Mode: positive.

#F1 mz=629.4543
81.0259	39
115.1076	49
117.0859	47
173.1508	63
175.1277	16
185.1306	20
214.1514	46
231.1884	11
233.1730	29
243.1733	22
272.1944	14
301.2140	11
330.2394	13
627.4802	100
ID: No annotation. Retention time: 384 s.

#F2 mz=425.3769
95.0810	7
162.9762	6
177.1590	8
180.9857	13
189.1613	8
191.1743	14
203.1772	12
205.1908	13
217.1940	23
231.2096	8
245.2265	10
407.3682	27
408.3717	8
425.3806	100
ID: Composition C30H49O+; not identified further. Retention time: 389 s.

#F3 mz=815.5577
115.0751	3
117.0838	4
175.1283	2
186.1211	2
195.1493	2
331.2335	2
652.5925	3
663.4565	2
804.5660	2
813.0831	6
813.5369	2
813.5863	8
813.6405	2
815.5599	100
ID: Best ion formula, uncertain: C46H81NaO8P+. Another ion of the same compound would help confirm this. Retention time: 382 s.

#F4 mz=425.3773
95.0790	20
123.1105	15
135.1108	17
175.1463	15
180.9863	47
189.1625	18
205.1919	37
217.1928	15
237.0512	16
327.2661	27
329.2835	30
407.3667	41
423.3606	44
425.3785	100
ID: Composition C30H49O+; not identified further. Retention time: 403 s.

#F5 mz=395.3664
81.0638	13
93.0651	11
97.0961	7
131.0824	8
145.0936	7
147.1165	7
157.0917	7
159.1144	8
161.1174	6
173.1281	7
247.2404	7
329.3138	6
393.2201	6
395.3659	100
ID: Best ion formula, uncertain: C29H47+. A better scan would help confirm this. Retention time: 400 s.

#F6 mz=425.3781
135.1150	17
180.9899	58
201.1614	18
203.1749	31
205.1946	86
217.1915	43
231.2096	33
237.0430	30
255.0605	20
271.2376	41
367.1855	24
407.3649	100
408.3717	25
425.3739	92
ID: Composition C30H49O+; not identified further. Retention time: 388 s.

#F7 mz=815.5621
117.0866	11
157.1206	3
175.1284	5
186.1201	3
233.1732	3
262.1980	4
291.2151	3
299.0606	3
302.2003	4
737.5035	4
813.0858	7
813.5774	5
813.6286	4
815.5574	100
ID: Best ion formula, uncertain: C46H81NaO8P+. Another ion of the same compound would help confirm this. Retention time: 384 s.

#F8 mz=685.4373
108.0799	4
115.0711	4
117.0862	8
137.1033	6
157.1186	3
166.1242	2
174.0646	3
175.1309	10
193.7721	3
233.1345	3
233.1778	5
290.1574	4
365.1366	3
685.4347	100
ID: Composition C42H63NaO4P+; not identified further. Another ion of the same compound would help confirm this. Retention time: 381 s.

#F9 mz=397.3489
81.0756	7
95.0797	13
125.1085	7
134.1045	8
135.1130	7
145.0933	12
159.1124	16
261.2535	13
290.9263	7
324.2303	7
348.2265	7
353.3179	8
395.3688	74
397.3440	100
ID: Best ion formula, uncertain: C28H45O+. A better scan would help confirm this. Some main peaks are unassigned, so the spectrum may be mixed. Retention time: 405 s.

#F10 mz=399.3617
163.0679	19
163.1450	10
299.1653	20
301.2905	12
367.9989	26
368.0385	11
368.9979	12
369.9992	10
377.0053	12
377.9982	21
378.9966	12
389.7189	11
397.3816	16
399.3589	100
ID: Best ion formula, uncertain: C28H47O+. A better scan would help confirm this. Retention time: 418 s.

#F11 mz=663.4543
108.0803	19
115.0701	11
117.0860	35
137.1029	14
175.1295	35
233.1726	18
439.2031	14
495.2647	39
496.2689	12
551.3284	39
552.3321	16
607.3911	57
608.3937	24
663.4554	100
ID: [M+H]+ of C42H63O4P; best candidate, uncertain: Tris(2,4-di-tert-butylphenyl)phosphate, CC(C)(C)c1ccc(OP(=O)(Oc2ccc(C(C)(C)C)cc2C(C)(C)C)Oc2ccc(C(C)(C)C)cc2C(C)(C)C)c(C(C)(C)C)c1. Class: Organic phosphoric acids and derivatives. Estimated probability 0.52. Retention time: 382 s.
Assigned peaks: m/z 439.2031 C26H32O4P+; m/z 495.2647 C30H40O4P+; m/z 551.3284 C34H48O4P+; m/z 607.3911 C38H56O4P+; m/z 663.4554 precursor
Candidates for C42H63O4P [M+H]+, with the chance of each: Tris(2,4-di-tert-butylphenyl)phosphate, CC(C)(C)c1ccc(OP(=O)(Oc2ccc(C(C)(C)C)cc2C(C)(C)C)Oc2ccc(C(C)(C)C)cc2C(C)(C)C)c(C(C)(C)C)c1 (0.52); tris(2,6-ditert-butylphenyl) phosphate, CC(C)(C)c1cccc(C(C)(C)C)c1OP(=O)(Oc1c(C(C)(C)C)cccc1C(C)(C)C)Oc1c(C(C)(C)C)cccc1C(C)(C)C (0.06); tris(2,5-ditert-butylphenyl) phosphate, CC(C)(C)c1ccc(C(C)(C)C)c(OP(=O)(Oc2cc(C(C)(C)C)ccc2C(C)(C)C)Oc2cc(C(C)(C)C)ccc2C(C)(C)C)c1 (0.03); CC(C)(C)c1cc(OP(=O)(Oc2ccc(C(C)(C)C)cc2C(C)(C)C)Oc2ccc(C(C)(C)C)cc2C(C)(C)C)cc(C(C)(C)C)c1 (0.03); other (0.36)

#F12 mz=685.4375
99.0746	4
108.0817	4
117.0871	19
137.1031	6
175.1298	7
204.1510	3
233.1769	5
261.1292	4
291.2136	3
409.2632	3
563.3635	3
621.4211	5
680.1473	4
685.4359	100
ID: Composition C42H63NaO4P+; not identified further. Another ion of the same compound would help confirm this. Retention time: 384 s.

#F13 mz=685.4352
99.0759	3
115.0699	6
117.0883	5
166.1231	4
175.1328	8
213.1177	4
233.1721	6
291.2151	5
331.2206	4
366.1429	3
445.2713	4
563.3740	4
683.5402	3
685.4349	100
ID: Composition C42H63NaO4P+; not identified further. Another ion of the same compound would help confirm this. Retention time: 379 s.

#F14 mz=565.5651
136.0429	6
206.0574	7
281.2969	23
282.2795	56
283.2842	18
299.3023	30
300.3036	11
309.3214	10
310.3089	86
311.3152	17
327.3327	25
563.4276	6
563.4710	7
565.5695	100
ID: Tentatively N-[2-(hexadecanoylamino)ethyl]octadecanamide, CCCCCCCCCCCCCCCCCC(=O)NCCNC(=O)CCCCCCCCCCCCCCC or a related isomer (C36H72N2O2, [M+H]+). Estimated probability 0.70. Retention time: 437 s.
Assigned peaks: m/z 281.2969 C18H37N2+; m/z 282.2795 C18H36NO+; m/z 299.3023 C18H39N2O+; m/z 310.3089 C20H40NO+; m/z 327.3327 C20H43N2O+; m/z 565.5695 precursor
Candidates for C36H72N2O2 [M+H]+, with the chance of each: N-[2-(hexadecanoylamino)ethyl]octadecanamide, CCCCCCCCCCCCCCCCCC(=O)NCCNC(=O)CCCCCCCCCCCCCCC (0.70); other (0.30)

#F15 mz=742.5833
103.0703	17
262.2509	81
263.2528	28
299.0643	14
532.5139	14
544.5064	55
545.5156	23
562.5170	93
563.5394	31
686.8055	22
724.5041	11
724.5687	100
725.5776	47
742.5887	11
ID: Likely formula C42H79NO9 ([M+H]+, ion C42H80NO9+). Estimated probability 0.82. Retention time: 387 s.
Assigned peaks: m/z 262.2509 C18H32N+; m/z 544.5064 C36H66NO2+; m/z 545.5156 C33H69O5+; m/z 562.5170 C36H68NO3+; m/z 563.5394 C37H71O3+; m/z 724.5687 C42H78NO8+

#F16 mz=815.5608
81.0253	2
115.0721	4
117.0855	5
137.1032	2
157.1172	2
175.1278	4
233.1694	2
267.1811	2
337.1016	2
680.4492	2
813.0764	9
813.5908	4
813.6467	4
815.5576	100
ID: Best ion formula, uncertain: C46H81NaO8P+. Another ion of the same compound would help confirm this. Retention time: 381 s.

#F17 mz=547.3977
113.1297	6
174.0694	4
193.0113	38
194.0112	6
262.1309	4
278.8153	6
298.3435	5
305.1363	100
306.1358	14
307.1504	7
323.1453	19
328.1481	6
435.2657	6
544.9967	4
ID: Tentatively Tris(2-ethylhexyl)trimellitate, CCCCC(CC)COC(=O)c1ccc(C(=O)OCC(CC)CCCC)c(C(=O)OCC(CC)CCCC)c1 or a related isomer (C33H54O6, [M+H]+). A better scan would help confirm this. Estimated probability 0.54. Retention time: 431 s.
Assigned peaks: m/z 193.0113 C9H5O5+; m/z 305.1363 C17H21O5+; m/z 307.1504 C17H23O5+; m/z 323.1453 C17H23O6+
Candidates for C33H54O6 [M+H]+, with the chance of each: Tris(2-ethylhexyl)trimellitate, CCCCC(CC)COC(=O)c1ccc(C(=O)OCC(CC)CCCC)c(C(=O)OCC(CC)CCCC)c1 (0.35); trioctyl benzene-1,2,4-tricarboxylate, CCCCCCCCOC(=O)c1ccc(C(=O)OCCCCCCCC)c(C(=O)OCCCCCCCC)c1 (0.16); tris(2-methylheptyl) benzene-1,2,4-tricarboxylate, CCCCCC(C)COC(=O)c1ccc(C(=O)OCC(C)CCCCC)c(C(=O)OCC(C)CCCCC)c1 (0.09); CCCCCC(C)COC(=O)c1ccc(C(=O)OCCC(C)CCCC)c(C(=O)OCCCCC(C)CC)c1 (0.03); other (0.37)

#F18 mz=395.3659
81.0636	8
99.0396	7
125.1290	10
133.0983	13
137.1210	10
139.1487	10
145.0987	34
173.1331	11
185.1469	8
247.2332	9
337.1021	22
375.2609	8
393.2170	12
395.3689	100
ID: Best ion formula, uncertain: C29H47+. A better scan would help confirm this. Retention time: 402 s.

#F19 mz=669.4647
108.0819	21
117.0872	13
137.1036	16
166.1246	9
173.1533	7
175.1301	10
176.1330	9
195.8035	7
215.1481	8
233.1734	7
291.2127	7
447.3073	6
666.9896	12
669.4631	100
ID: By mass alone: 108.0819 C7H10N+. Retention time: 394 s.

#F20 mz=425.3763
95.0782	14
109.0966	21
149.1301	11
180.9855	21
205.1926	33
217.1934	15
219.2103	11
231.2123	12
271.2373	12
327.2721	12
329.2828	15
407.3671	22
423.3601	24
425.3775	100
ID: Composition C30H49O+; not identified further. Retention time: 403 s.

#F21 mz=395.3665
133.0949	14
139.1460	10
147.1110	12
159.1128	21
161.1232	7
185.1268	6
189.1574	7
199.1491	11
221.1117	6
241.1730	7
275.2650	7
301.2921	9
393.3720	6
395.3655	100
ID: Best ion formula, uncertain: C29H47+. A better scan would help confirm this. Retention time: 392 s.

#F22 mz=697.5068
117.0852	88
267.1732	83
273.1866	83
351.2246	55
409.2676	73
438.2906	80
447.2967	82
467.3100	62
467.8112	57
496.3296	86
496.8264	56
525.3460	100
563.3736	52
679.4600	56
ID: Unknown. Retention time: 403 s.

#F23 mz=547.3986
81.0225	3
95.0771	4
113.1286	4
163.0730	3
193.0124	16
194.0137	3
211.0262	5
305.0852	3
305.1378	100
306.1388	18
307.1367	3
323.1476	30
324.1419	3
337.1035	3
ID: Likely formula C33H54O6 ([M+H]+, ion C33H55O6+). Class: Benzene and substituted derivatives. Estimated probability 0.94. Retention time: 430 s.
Assigned peaks: m/z 193.0124 C9H5O5+; m/z 305.1378 C17H21O5+; m/z 323.1476 C17H23O6+
Candidates for C33H54O6 [M+H]+, with the chance of each: Tris(2-ethylhexyl)trimellitate, CCCCC(CC)COC(=O)c1ccc(C(=O)OCC(CC)CCCC)c(C(=O)OCC(CC)CCCC)c1 (0.30); trioctyl benzene-1,2,4-tricarboxylate, CCCCCCCCOC(=O)c1ccc(C(=O)OCCCCCCCC)c(C(=O)OCCCCCCCC)c1 (0.14); tris(6-methylheptyl) benzene-1,2,4-tricarboxylate, CC(C)CCCCCOC(=O)c1ccc(C(=O)OCCCCCC(C)C)c(C(=O)OCCCCCC(C)C)c1 (0.09); trioctan-2-yl benzene-1,2,4-tricarboxylate, CCCCCCC(C)OC(=O)c1ccc(C(=O)OC(C)CCCCCC)c(C(=O)OC(C)CCCCCC)c1 (0.04); other (0.43)

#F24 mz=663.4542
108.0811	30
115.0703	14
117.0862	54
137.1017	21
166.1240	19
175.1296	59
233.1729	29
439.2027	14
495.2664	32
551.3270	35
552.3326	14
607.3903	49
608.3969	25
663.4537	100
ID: Composition C42H64O4P+; not identified further. A better scan would help confirm this. Retention time: 379 s.

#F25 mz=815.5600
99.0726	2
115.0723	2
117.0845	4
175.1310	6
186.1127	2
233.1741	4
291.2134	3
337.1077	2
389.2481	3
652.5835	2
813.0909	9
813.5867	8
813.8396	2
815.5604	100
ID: Best ion formula, uncertain: C46H81NaO8P+. Another ion of the same compound would help confirm this. Retention time: 383 s.

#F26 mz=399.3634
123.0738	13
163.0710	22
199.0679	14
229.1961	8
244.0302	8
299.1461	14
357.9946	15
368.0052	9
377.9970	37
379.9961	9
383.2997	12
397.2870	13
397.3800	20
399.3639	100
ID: Best ion formula, uncertain: C28H47O+. A better scan would help confirm this. Retention time: 417 s.

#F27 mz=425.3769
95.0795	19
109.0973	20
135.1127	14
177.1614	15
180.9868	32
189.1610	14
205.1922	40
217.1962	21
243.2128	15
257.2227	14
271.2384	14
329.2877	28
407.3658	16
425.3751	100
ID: Composition C30H49O+; not identified further. Retention time: 402 s.

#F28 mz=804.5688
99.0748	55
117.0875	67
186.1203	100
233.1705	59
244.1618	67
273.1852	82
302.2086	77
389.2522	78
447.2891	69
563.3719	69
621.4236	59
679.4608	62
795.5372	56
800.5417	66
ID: Best ion formula, uncertain: C45H79N3O7P+. Another ion of the same compound would help confirm this. Estimated probability 0.54. Retention time: 381 s.
Assigned peaks: m/z 273.1852 C18H25O2+; m/z 621.4236 C36H62O6P+; m/z 679.4608 C39H68O7P+

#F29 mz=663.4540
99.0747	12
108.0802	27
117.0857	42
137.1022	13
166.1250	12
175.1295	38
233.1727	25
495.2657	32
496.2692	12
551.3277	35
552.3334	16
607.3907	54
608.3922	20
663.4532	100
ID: Composition C42H64O4P+; not identified further. A better scan would help confirm this. Retention time: 380 s.

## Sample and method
Sample origin: Homo sapiens
Instrument: maXis
Study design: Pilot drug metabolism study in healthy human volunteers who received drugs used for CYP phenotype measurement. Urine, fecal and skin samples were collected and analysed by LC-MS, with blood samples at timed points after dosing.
Sample metadata: material: skin; clinical group: healthy
Title: DrugMetabolism
MassIVE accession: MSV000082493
